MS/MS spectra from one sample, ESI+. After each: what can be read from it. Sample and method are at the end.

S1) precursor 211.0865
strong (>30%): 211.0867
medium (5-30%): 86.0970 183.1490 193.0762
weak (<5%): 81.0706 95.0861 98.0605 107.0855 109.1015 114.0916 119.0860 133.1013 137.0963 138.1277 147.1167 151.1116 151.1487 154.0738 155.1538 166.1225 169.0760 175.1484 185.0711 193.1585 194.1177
Best ion formula, uncertain: C13H11N2O+. The call may need more than this one scan. Retention time: 352 s.

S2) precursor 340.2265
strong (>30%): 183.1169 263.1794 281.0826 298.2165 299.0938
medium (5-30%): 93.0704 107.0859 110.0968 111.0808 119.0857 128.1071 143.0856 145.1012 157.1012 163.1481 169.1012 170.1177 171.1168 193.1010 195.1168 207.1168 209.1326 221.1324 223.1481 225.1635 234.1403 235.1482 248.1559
Best ion formula, uncertain: C22H30NO2+. (p = 0.58). Retention time: 354 s.
Fragment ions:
  298.2165 = C20H28NO+
  263.1794 = C20H23+
  235.1482 = C18H19+
  225.1635 = C17H21+
  223.1481 = C17H19+
  221.1324 = C17H17+
  209.1326 = C16H17+
  207.1168 = C16H15+
  195.1168 = C15H15+
  193.1010 = C15H13+
  183.1169 = C14H15+
  171.1168 = C13H15+
  170.1177 = C9H16NO2+
  169.1012 = C13H13+
  163.1481 = C12H19+
  157.1012 = C12H13+
  145.1012 = C11H13+
  143.0856 = C11H11+
  128.1071 = C7H14NO+
  119.0857 = C9H11+
  111.0808 = C7H11O+
  110.0968 = C7H12N+
  107.0859 = C8H11+
  93.0704 = C7H9+

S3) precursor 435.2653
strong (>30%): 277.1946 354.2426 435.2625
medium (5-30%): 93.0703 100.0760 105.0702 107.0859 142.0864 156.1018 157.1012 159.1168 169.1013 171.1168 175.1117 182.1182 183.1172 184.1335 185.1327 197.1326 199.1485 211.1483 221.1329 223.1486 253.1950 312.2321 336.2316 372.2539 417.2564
Best ion formula, uncertain: C27H35N2O3+. (p = 0.62). Retention time: 355 s.
Fragment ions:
  435.2625 = precursor
  417.2564 = C27H33N2O2+
  354.2426 = C23H32NO2+
  336.2316 = C23H30NO+
  312.2321 = C21H30NO+
  277.1946 = C21H25+
  253.1950 = C19H25+
  223.1486 = C17H19+
  221.1329 = C17H17+
  211.1483 = C16H19+
  199.1485 = C15H19+
  197.1326 = C15H17+
  185.1327 = C14H17+
  184.1335 = C10H18NO2+
  183.1172 = C14H15+
  182.1182 = C10H16NO2+
  175.1117 = C12H15O+
  171.1168 = C13H15+
  169.1013 = C13H13+
  159.1168 = C12H15+
  157.1012 = C12H13+
  156.1018 = C8H14NO2+
  142.0864 = C7H12NO2+
  107.0859 = C8H11+
  105.0702 = C8H9+
  100.0760 = C5H10NO+
  93.0703 = C7H9+
Candidates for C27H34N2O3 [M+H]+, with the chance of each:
  CC(C)c1ccc2c(c1)CCC1C(C)(CNC(=O)c3cccc(C(=O)O)n3)CCCC21C: 8%
  CC(C)c1ccc2c(c1)CCC1C(C)(CN=Cc3cc([N+](=O)[O-])ccc3O)CCCC21C: 6%
  CC(C)c1ccc2c(c1)CCC1C(C)(CNc3ccc(C=O)cc3[N+](=O)[O-])CCCC21C: 5%
  other: 81%

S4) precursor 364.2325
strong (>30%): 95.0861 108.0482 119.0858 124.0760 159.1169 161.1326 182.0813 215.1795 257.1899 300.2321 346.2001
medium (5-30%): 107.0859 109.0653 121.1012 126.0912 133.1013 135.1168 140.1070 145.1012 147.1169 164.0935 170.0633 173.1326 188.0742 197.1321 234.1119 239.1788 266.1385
By mass alone: 173.1326 C13H17+, 161.1326 C12H17+, 159.1169 C12H15+, 147.1169 C11H15+, 145.1012 C11H13+, 135.1168 C10H15+, 133.1013 C10H13+, 121.1012 C9H13+, 119.0858 C9H11+, 109.0653 C7H9O+, 107.0859 C8H11+, 95.0861 C7H11+. Retention time: 355 s.

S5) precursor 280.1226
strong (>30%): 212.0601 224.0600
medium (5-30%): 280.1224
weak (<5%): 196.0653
Best ion formula, uncertain: C12H18N5OS+. (p = 0.57). Retention time: 356 s.
Fragment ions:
  280.1224 = precursor
  224.0600 = C8H10N5OS+
  212.0601 = C7H10N5OS+
  196.0653 = C7H10N5S+

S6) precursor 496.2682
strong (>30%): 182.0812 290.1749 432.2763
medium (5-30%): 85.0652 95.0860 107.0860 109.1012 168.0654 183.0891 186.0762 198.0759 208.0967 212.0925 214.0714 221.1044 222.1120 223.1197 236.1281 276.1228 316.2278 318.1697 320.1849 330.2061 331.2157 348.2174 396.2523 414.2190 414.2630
Ranked ion formulas (unconfirmed): C29H38NO6+ 0.21. By mass alone: 109.1012 C8H13+, 107.0860 C8H11+, 95.0860 C7H11+, 85.0652 C5H9O+. Retention time: 357 s.

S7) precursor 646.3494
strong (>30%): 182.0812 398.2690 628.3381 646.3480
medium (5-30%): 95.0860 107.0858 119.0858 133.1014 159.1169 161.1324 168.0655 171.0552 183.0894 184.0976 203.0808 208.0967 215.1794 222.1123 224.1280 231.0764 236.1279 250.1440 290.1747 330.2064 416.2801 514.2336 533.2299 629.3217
Best ion formula, uncertain: C37H48N3O7+. (p = 0.60). Retention time: 358 s.
Fragment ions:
  646.3480 = precursor
  629.3217 = C37H45N2O7+
  628.3381 = C37H46N3O6+
  533.2299 = C30H33N2O7+
  514.2336 = C30H32N3O5+
  416.2801 = C25H38NO4+
  398.2690 = C25H36NO3+
  330.2064 = C20H28NO3+
  290.1747 = C17H24NO3+
  250.1440 = C14H20NO3+
  236.1279 = C13H18NO3+
  231.0764 = C12H11N2O3+
  224.1280 = C12H18NO3+
  222.1123 = C12H16NO3+
  215.1794 = C16H23+
  208.0967 = C11H14NO3+
  203.0808 = C11H11N2O2+
  184.0976 = C9H14NO3+
  183.0894 = C9H13NO3+•
  182.0812 = C9H12NO3+
  171.0552 = C10H7N2O+
  168.0655 = C8H10NO3+
  161.1324 = C12H17+
  159.1169 = C12H15+
  133.1014 = C10H13+
  119.0858 = C9H11+
  107.0858 = C8H11+
  95.0860 = C7H11+

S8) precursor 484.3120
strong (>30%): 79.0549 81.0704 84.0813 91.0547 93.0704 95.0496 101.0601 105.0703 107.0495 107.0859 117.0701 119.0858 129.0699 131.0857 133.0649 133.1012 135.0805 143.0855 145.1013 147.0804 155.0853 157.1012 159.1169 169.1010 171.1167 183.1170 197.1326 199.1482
Ranked ion formulas (unconfirmed): C22H46NO10+ 0.46. By mass alone: 171.1167 C13H15+, 169.1010 C13H13+, 159.1169 C12H15+, 157.1012 C12H13+, 155.0853 C12H11+, 145.1013 C11H13+, 143.0855 C11H11+, 133.1012 C10H13+, 131.0857 C10H11+, 129.0699 C10H9+, 119.0858 C9H11+, 117.0701 C9H9+, 107.0859 C8H11+, 105.0703 C8H9+, 101.0601 C5H9O2+, 95.0496 C6H7O+, 93.0704 C7H9+, 91.0547 C7H7+, 84.0813 C5H10N+, 81.0704 C6H9+, 79.0549 C6H7+. Retention time: 358 s.

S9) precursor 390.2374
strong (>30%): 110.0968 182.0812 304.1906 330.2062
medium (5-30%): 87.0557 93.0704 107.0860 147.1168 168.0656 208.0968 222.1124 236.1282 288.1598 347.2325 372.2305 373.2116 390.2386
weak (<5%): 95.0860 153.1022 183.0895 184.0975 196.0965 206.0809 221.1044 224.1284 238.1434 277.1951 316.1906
Ranked ion formulas (unconfirmed): C21H32N3O4+ 0.62. If right, neutral C21H31N3O4, [M+H]+. Assuming C21H32N3O4+: main product ions: 373.2116 C21H29N2O4+, 372.2305 C21H30N3O3+, 347.2325 C20H31N2O3+, 330.2062 C20H28NO3+, 316.1906 C19H26NO3+, 304.1906 C18H26NO3+, 288.1598 C17H22NO3+, 238.1434 C13H20NO3+, 236.1282 C13H18NO3+, 224.1284 C12H18NO3+, 222.1124 C12H16NO3+, 208.0968 C11H14NO3+, 182.0812 C9H12NO3+, 168.0656 C8H10NO3+, 153.1022 C8H13N2O+, 147.1168 C11H15+, 110.0968 C7H12N+, 107.0860 C8H11+, 93.0704 C7H9+, 87.0557 C3H7N2O+. Retention time: 358 s.

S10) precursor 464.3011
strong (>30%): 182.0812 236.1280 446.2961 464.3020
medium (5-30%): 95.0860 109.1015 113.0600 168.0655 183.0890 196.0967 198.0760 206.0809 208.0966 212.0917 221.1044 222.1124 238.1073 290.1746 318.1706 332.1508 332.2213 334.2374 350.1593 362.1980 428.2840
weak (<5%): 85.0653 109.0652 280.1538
Best ion formula, uncertain: C26H42NO6+. (p = 0.65). Retention time: 363 s.
Fragment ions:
  464.3020 = precursor
  362.1980 = C20H28NO5+
  350.1593 = C18H24NO6+
  334.2374 = C20H32NO3+
  332.2213 = C20H30NO3+
  318.1706 = C18H24NO4+
  290.1746 = C17H24NO3+
  280.1538 = C15H22NO4+
  238.1073 = C12H16NO4+
  236.1280 = C13H18NO3+
  222.1124 = C12H16NO3+
  221.1044 = C12H15NO3+•
  212.0917 = C10H14NO4+
  208.0966 = C11H14NO3+
  206.0809 = C11H12NO3+
  198.0760 = C9H12NO4+
  196.0967 = C10H14NO3+
  183.0890 = C9H13NO3+•
  182.0812 = C9H12NO3+
  168.0655 = C8H10NO3+
  113.0600 = C6H9O2+
  109.1015 = C8H13+
  109.0652 = C7H9O+
  95.0860 = C7H11+
  85.0653 = C5H9O+

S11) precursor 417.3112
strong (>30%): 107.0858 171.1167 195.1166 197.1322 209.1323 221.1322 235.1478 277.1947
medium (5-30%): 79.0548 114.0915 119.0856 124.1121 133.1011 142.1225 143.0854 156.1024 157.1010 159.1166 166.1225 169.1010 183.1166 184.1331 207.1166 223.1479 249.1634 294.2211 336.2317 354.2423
Ranked ion formulas (unconfirmed): C25H41N2O3+ 0.52. If right, neutral C25H40N2O3, [M+H]+. Assuming C25H41N2O3+: peaks explained: 354.2423 C23H32NO2+, 336.2317 C23H30NO+, 223.1479 C17H19+, 221.1322 C17H17+, 209.1323 C16H17+, 207.1166 C16H15+, 197.1322 C15H17+, 195.1166 C15H15+, 184.1331 C10H18NO2+, 183.1166 C14H15+, 171.1167 C13H15+, 169.1010 C13H13+, 166.1225 C10H16NO+, 159.1166 C12H15+, 157.1010 C12H13+, 156.1024 C8H14NO2+, 143.0854 C11H11+, 142.1225 C8H16NO+, 133.1011 C10H13+, 124.1121 C8H14N+, 119.0856 C9H11+, 114.0915 C6H12NO+, 107.0858 C8H11+, 79.0548 C6H7+. Retention time: 364 s.

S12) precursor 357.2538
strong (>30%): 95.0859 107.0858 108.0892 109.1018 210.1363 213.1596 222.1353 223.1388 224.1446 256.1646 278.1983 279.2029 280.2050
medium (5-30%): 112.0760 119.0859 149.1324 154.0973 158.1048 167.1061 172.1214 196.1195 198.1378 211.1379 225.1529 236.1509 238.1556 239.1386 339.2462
Best ion formula, uncertain: C22H33N2O2+. (p = 0.84). Retention time: 364 s.
Fragment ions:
  280.2050 = C20H26N+
  278.1983 = C16H26N2O2+•
  236.1509 = C13H20N2O2+•
  225.1529 = C16H19N+•
  224.1446 = C16H18N+
  222.1353 = C12H18N2O2+•
  213.1596 = C11H21N2O2+
  210.1363 = C11H18N2O2+•
  167.1061 = C10H15O2+
  149.1324 = C11H17+
  119.0859 = C9H11+
  112.0760 = C6H10NO+
  109.1018 = C8H13+
  107.0858 = C8H11+
  95.0859 = C7H11+
Candidates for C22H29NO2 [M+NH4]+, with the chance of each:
  CC(=O)OC1CCC2(C)C(=CCC3C4CC=C(C#N)C4(C)CCC32)C1: 38%
  other: 62%

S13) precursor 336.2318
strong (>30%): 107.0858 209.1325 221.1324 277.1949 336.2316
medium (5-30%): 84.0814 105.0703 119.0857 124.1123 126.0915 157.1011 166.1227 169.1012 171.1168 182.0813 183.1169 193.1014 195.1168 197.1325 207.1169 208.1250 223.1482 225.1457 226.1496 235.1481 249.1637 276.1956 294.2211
Best ion formula, uncertain: C23H30NO+. (p = 0.78). Retention time: 368 s.
Fragment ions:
  336.2316 = precursor
  294.2211 = C21H28N+
  277.1949 = C21H25+
  249.1637 = C19H21+
  235.1481 = C18H19+
  223.1482 = C17H19+
  221.1324 = C17H17+
  209.1325 = C16H17+
  207.1169 = C16H15+
  197.1325 = C15H17+
  195.1168 = C15H15+
  193.1014 = C15H13+
  183.1169 = C14H15+
  171.1168 = C13H15+
  169.1012 = C13H13+
  166.1227 = C10H16NO+
  157.1011 = C12H13+
  126.0915 = C7H12NO+
  124.1123 = C8H14N+
  119.0857 = C9H11+
  107.0858 = C8H11+
  105.0703 = C8H9+
  84.0814 = C5H10N+

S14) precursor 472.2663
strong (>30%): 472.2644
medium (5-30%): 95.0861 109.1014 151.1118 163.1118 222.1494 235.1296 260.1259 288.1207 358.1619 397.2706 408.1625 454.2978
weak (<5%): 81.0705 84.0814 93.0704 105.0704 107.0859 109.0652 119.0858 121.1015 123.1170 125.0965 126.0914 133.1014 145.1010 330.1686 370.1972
Ion C25H39NNaO6+, likely [M+Na]+ of C25H39NO6; structure open. Class: Prenol lipids. Another ion of the same compound would help confirm this. (p = 0.91). Retention time: 369 s.
Fragment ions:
  472.2644 = precursor
  397.2706 = C24H38NaO3+
  370.1972 = C20H29NNaO4+
  358.1619 = C18H25NNaO5+
  288.1207 = C14H19NNaO4+
  260.1259 = C13H19NNaO3+
  235.1296 = C12H20NaO3+
  222.1494 = C13H20NO2+
  163.1118 = C11H15O+
  151.1118 = C10H15O+
  145.1010 = C11H13+
  133.1014 = C10H13+
  126.0914 = C7H12NO+
  125.0965 = C8H13O+
  123.1170 = C9H15+
  121.1015 = C9H13+
  119.0858 = C9H11+
  109.1014 = C8H13+
  109.0652 = C7H9O+
  107.0859 = C8H11+
  105.0704 = C8H9+
  95.0861 = C7H11+
  93.0704 = C7H9+
  84.0814 = C5H10N+
  81.0705 = C6H9+

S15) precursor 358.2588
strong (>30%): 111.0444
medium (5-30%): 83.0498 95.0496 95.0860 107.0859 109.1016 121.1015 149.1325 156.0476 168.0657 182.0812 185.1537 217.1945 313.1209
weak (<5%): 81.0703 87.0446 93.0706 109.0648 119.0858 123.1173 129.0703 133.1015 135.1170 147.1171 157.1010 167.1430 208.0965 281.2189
Best ion formula, uncertain: C19H36NO5+. (p = 0.81). Retention time: 370 s.
Fragment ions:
  217.1945 = C16H25+
  185.1537 = C11H21O2+
  182.0812 = C9H12NO3+
  168.0657 = C8H10NO3+
  157.1010 = C12H13+
  149.1325 = C11H17+
  133.1015 = C10H13+
  121.1015 = C9H13+
  111.0444 = C6H7O2+
  109.1016 = C8H13+
  107.0859 = C8H11+
  95.0860 = C7H11+
  95.0496 = C6H7O+
  93.0706 = C7H9+
  83.0498 = C5H7O+
  81.0703 = C6H9+

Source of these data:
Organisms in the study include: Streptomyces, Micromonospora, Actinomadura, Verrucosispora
Instrument: Q Exactive
Run details: time: 7 days; strain: PTE-034; material: bacterial culture crude extract; extract: ethyl acetate; method: Q Exactive, C18, positive mode; medium: medium A1
Data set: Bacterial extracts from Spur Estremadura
